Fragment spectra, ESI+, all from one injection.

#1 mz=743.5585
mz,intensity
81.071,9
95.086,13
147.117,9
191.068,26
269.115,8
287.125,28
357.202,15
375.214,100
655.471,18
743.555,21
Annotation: Ion formula probably C47H76NaO5+. It comes off at 1278 s.

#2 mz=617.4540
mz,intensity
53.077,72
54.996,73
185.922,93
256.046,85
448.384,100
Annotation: Ion formula probably C34H66O7P+. This scan alone may not settle the call. Much of the strong signal is not assigned to this ion. It comes off at 1272 s.

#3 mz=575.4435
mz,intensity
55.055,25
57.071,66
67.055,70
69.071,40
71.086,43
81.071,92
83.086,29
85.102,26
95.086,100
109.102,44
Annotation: By mass alone: 109.102 C8H13+, 95.086 C7H11+, 85.102 C6H13+, 83.086 C6H11+, 81.071 C6H9+. It comes off at 1262 s.

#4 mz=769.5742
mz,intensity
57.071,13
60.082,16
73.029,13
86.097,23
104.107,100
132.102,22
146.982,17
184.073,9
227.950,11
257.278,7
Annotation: By mass alone: 104.107 C5H14NO+, 86.097 C5H12N+. It comes off at 1248 s.

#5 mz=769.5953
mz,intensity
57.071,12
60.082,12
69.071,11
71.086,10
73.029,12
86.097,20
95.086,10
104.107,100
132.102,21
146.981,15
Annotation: By mass alone: 132.102 C6H14NO2+, 104.107 C5H14NO+, 95.086 C7H11+, 86.097 C5H12N+, 71.086 C5H11+. It comes off at 1248 s.

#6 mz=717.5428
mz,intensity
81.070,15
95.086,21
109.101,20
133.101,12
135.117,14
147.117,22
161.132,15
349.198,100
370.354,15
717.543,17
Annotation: By mass alone: 147.117 C11H15+, 135.117 C10H15+, 109.101 C8H13+, 95.086 C7H11+, 81.070 C6H9+. It comes off at 1278 s.

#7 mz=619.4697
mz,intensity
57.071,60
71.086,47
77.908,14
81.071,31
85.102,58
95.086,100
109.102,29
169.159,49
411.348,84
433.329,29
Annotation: By mass alone: 169.159 C11H21O+, 109.102 C8H13+, 95.086 C7H11+, 85.102 C6H13+. It comes off at 1277 s.

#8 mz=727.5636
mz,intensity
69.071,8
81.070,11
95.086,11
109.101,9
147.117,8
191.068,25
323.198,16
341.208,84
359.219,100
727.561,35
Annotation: Ion formula probably C47H76NaO4+. It comes off at 1287 s.

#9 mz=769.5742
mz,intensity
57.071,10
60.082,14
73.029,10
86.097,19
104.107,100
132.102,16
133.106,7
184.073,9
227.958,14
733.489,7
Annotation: By mass alone: 132.102 C6H14NO2+, 104.107 C5H14NO+, 86.097 C5H12N+, 73.029 C3H5O2+. It comes off at 1252 s.

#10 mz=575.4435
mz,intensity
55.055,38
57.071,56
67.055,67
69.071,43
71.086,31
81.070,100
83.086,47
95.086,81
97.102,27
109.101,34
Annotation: By mass alone: 109.101 C8H13+, 97.102 C7H13+, 95.086 C7H11+, 83.086 C6H11+, 81.070 C6H9+, 71.086 C5H11+. It comes off at 1267 s.

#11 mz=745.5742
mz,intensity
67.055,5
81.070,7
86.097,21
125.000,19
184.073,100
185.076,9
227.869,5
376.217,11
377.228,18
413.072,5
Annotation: By mass alone: 86.097 C5H12N+, 81.070 C6H9+. It comes off at 1252 s.

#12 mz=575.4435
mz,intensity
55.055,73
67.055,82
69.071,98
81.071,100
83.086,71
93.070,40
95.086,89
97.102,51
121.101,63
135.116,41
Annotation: Ranked ion formulas (unconfirmed): C32H64O6P+ (score 0.55, explains 66%). The first would be C32H63O6P as [M+H]+. Assuming C32H64O6P+: peaks explained: 135.116 C10H15+, 121.101 C9H13+, 97.102 C7H13+, 95.086 C7H11+, 93.070 C7H9+, 83.086 C6H11+, 81.071 C6H9+, 69.071 C5H9+, 67.055 C5H7+, 55.055 C4H7+. It comes off at 1245 s.

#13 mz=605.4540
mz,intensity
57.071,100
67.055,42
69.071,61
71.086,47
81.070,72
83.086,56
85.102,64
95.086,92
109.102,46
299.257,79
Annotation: By mass alone: 109.102 C8H13+, 95.086 C7H11+, 85.102 C6H13+, 83.086 C6H11+, 81.070 C6H9+, 67.055 C5H7+. It comes off at 1276 s.

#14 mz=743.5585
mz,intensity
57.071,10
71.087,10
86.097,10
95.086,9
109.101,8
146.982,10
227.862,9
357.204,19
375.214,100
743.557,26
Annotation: By mass alone: 109.101 C8H13+, 95.086 C7H11+, 86.097 C5H12N+. It comes off at 1239 s.

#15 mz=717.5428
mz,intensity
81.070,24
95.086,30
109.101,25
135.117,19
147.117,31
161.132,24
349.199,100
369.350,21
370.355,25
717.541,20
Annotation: By mass alone: 109.101 C8H13+, 95.086 C7H11+, 81.070 C6H9+. It comes off at 1273 s.

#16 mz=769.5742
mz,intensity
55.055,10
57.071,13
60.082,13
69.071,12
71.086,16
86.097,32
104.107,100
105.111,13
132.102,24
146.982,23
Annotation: By mass alone: 104.107 C5H14NO+, 86.097 C5H12N+. It comes off at 1244 s.

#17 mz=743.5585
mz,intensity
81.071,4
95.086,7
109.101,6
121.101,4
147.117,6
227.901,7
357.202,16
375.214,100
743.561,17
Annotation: By mass alone: 147.117 C11H15+, 109.101 C8H13+, 95.086 C7H11+. It comes off at 1260 s.

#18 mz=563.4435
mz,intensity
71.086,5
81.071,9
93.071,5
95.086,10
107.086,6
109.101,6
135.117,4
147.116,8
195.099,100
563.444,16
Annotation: Ion formula probably C36H60NaO3+. Likely class: Steroids and steroid derivatives. Estimated probability 0.61. It comes off at 1253 s.
Chance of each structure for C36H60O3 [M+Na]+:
CC(C)CCCC(C)C1CCC2C3CC=C4CC(OC(=O)CCCCCCCC=O)CCC4(C)C3CCC12C (0.34)
CC(=O)CCCCCCC(=O)OC1CCC2(C)C(=CCC3C2CCC2(C)C(C(C)CCCC(C)C)CCC32)C1 (0.07)
something else (0.59)
Peak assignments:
71.086 = C5H11+
81.071 = C6H9+
93.071 = C7H9+
95.086 = C7H11+
107.086 = C8H11+
109.101 = C8H13+
135.117 = C10H15+
147.116 = C11H15+
195.099 = C9H16NaO3+
563.444 = C36H60NaO3+ precursor

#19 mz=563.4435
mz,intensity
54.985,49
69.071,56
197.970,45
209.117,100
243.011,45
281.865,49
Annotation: Ion formula probably C36H60NaO3+. This scan alone may not settle the call. Much of the strong signal is not assigned to this ion. It comes off at 1245 s.

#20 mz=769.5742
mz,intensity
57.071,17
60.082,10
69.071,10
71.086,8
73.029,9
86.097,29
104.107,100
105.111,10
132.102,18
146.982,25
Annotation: By mass alone: 132.102 C6H14NO2+, 104.107 C5H14NO+, 86.097 C5H12N+, 73.029 C3H5O2+, 71.086 C5H11+, 69.071 C5H9+. It comes off at 1240 s.

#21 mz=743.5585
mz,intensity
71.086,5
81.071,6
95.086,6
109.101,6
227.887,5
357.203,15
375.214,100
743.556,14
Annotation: By mass alone: 109.101 C8H13+, 95.086 C7H11+. It comes off at 1252 s.

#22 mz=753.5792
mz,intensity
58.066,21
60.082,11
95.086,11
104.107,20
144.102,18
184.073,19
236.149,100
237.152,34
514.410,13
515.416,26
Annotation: By mass alone: 144.102 C7H14NO2+, 104.107 C5H14NO+, 95.086 C7H11+. It comes off at 1252 s.

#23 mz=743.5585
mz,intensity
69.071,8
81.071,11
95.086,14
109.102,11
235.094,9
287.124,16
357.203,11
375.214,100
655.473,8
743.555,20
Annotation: By mass alone: 109.102 C8H13+, 95.086 C7H11+, 81.071 C6H9+, 69.071 C5H9+. It comes off at 1288 s.

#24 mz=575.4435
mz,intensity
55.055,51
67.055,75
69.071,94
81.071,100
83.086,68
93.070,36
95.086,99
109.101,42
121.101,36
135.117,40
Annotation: By mass alone: 121.101 C9H13+, 109.101 C8H13+, 95.086 C7H11+, 93.070 C7H9+, 83.086 C6H11+, 81.071 C6H9+, 69.071 C5H9+. It comes off at 1249 s.

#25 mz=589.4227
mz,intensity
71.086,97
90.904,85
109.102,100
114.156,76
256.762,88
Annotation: Tentatively the lipid PA 29:0 (C32H63O8P, [M+H-H2O]+). It comes off at 1241 s.

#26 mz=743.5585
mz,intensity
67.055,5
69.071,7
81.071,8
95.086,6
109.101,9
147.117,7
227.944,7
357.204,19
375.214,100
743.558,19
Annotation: By mass alone: 147.117 C11H15+, 109.101 C8H13+, 95.086 C7H11+, 81.071 C6H9+, 67.055 C5H7+. It comes off at 1265 s.

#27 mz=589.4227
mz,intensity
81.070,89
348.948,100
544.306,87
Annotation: Ion formula probably C32H62O7P+. This scan alone may not settle the call. It comes off at 1267 s.

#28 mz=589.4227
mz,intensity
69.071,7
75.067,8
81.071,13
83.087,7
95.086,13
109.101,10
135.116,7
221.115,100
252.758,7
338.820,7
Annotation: Ion formula probably C32H62O7P+. This scan alone may not settle the call. Much of the strong signal is not assigned to this ion. It comes off at 1291 s.

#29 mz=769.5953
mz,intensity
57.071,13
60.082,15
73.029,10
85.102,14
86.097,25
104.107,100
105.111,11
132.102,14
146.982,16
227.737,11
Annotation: By mass alone: 132.102 C6H14NO2+, 104.107 C5H14NO+, 86.097 C5H12N+. It comes off at 1244 s.

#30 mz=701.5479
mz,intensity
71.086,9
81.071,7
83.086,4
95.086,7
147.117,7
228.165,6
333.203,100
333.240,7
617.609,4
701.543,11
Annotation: Ion formula probably C45H74NaO4+. It comes off at 1292 s.

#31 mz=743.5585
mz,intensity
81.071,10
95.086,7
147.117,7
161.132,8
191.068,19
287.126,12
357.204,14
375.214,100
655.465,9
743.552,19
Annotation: Ion formula probably C47H76NaO5+. It comes off at 1269 s.

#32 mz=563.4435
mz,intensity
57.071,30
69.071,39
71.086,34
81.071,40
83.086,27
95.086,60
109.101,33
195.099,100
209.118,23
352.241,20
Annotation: Likely formula C36H60O3 ([M+Na]+, ion C36H60NaO3+). Likely class: Steroids and steroid derivatives. This scan alone may not settle the call. Estimated probability 0.73. It comes off at 1280 s.
Chance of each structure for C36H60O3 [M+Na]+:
CC(=O)CCCCCCC(=O)OC1CCC2(C)C(=CCC3C2CCC2(C)C(C(C)CCCC(C)C)CCC32)C1 (0.12)
CC(C)CCCC(C)C1CCC2C3CC=C4CC(OC(=O)CCCCCCCC=O)CCC4(C)C3CCC12C (0.11)
something else (0.77)
Peak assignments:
57.071 = C4H9+
69.071 = C5H9+
71.086 = C5H11+
81.071 = C6H9+
83.086 = C6H11+
95.086 = C7H11+
109.101 = C8H13+
209.118 = C12H17O3+

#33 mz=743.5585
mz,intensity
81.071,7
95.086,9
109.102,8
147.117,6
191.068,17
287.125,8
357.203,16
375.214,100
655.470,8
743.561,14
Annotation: Ion formula probably C47H76NaO5+. It comes off at 1283 s.

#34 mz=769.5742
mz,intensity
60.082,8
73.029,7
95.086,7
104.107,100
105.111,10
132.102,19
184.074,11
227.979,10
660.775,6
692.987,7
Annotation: By mass alone: 132.102 C6H14NO2+, 104.107 C5H14NO+, 95.086 C7H11+, 73.029 C3H5O2+. It comes off at 1257 s.

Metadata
Source: Homo sapiens
Acquired on: Q Exactive Plus
Sample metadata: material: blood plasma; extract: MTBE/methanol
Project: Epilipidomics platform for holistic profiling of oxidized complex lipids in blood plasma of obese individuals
